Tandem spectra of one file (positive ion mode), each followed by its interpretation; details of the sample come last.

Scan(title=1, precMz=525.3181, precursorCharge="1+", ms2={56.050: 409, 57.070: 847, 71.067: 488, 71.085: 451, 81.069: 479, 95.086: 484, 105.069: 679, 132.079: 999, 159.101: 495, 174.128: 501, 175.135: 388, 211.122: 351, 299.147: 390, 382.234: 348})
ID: Fragments with one fitting formula: 95.086 C7H11+, 71.085 C5H11+, 57.070 C4H9+, 56.050 C3H6N+. No formula scored well. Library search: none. Retention 2.9 min.

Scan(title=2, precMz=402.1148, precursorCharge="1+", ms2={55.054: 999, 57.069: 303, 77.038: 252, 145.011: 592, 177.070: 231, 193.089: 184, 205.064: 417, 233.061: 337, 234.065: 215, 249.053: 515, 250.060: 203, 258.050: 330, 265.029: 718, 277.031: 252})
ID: Fragments with one fitting formula: 57.069 C4H9+, 55.054 C4H7+. Formula candidates: C18H21NNaO8+ 0.16. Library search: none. Retention 2.8 min.

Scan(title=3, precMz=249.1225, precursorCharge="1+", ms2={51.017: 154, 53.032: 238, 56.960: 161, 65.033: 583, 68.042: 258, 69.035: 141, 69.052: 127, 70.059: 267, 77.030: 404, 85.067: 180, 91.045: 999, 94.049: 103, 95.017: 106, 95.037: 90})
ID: Tentative composition C11H18N2NaO3+. Another ion of the same compound would help confirm this. Some main peaks are unassigned, so the spectrum may be mixed. Retention 0.9 min.

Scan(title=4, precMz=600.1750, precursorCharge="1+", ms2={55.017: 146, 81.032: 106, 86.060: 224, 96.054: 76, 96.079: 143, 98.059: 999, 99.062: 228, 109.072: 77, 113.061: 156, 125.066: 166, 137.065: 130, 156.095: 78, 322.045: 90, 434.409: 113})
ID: Fragments with one fitting formula: 86.060 C4H8NO+, 55.017 C3H3O+. No formula scored well. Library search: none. Retention 1.6 min.

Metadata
Source: Antarctic bacteria
Instrument: Agilent QTOF
Study: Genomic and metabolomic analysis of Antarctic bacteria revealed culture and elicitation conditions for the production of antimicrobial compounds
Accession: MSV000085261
